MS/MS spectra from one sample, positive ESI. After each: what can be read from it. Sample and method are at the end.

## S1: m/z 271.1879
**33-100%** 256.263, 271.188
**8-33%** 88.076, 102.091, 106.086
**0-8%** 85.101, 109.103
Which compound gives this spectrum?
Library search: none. No confident formula. Low-mass fragments fit 106.086 C4H12NO2+, 85.101 C6H13+. tR 334 s.

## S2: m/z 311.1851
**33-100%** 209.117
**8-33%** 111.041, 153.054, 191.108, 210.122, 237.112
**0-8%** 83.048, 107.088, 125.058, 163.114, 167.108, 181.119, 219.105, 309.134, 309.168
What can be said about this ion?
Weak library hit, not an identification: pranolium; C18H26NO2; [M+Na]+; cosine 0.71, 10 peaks. No confident formula. Low-mass fragments fit 153.054 C8H9O3+. tR 364 s.

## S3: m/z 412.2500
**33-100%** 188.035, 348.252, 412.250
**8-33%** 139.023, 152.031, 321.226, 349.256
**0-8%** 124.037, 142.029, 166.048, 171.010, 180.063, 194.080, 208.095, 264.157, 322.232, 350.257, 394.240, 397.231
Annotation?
Likely formula C20H39NO4S ([M+Na]+, ion C20H39NNaO4S+). tR 429 s.

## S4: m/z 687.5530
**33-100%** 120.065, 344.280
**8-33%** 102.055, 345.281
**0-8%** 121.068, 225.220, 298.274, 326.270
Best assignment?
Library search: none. Candidate ion formulas, none certain: C38H75N2O8+ 0.46. Low-mass fragments fit 120.065 C4H10NO3+, 102.055 C4H8NO2+. tR 452 s.

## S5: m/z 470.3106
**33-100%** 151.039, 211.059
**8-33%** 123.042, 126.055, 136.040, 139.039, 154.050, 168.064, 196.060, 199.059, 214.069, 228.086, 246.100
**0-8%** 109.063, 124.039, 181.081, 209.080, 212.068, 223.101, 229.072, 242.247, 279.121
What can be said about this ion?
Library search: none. No confident formula. Low-mass fragments fit 139.039 C7H7O3+, 126.055 C6H8NO2+, 124.039 C6H6NO2+. tR 455 s.

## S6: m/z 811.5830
**33-100%** 182.081 [C9H12NO3+]
**8-33%** 136.075 [C8H10NO+], 165.054 [C9H9O3+], 183.084, 406.296 [C27H38N2O+•]
**0-8%** 137.079, 360.289, 407.299
Identity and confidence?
Tentatively Tyr-C15:0, CCCCCCCCCCCCCCC(=O)NC(Cc1ccc(O)cc1)C(=O)O or a related isomer (C24H39NO4, [2M+H]+). This ion alone may not settle the call. tR 464 s.

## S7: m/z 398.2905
**33-100%** 156.066 [C7H10NO3+], 174.076 [C7H12NO4+]
**8-33%** 81.069, 82.066, 109.102 [C8H13+], 111.044 [C6H7O2+], 114.054 [C5H8NO2+], 124.038 [C6H6NO2+], 126.053, 138.055 [C7H8NO2+], 139.039 [C7H7O3+], 157.050 [C7H9O4+], 159.069, 225.224, 324.296
**0-8%** 88.075 [C4H10NO+], 95.086 [C7H11+], 96.044 [C5H6NO+], 98.059 [C5H8NO+], 110.056, 123.040, 123.078
What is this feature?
Tentatively the lipid FA 18:1 amide of aspartic acid (C22H39NO5, [M+H]+). This scan alone may not settle the call. tR 471 s.

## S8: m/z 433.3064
**33-100%** 118.065 [C8H8N+], 146.060 [C9H8NO+], 163.087 [C9H11N2O+], 209.091, 242.247 [C15H32NO+]
**8-33%** 145.075, 147.063, 191.082 [C10H11N2O2+]
**0-8%** 119.068, 164.072, 164.089, 210.096, 243.252, 268.261
Which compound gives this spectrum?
Tentative composition C25H41N2O4+. This ion alone may not settle the call. tR 474 s.

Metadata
Mass spectrometer: maXis
Study design: Crude synthetic mixtures of N-acyl amides, made with fatty acids of different chain lengths and unsaturation, were analysed by LC-MS/MS. The spectra serve as reference standards for reverse metabolomics searches of public datasets. There is no biological comparison.
Sample metadata: run type: standard; method: LC-MS/MS positive mode, maXis Q-ToF; material: synthetic N-acyl amide mixture from C15:0 fatty acid
Dataset: Synthetic mixtures of acyl amides
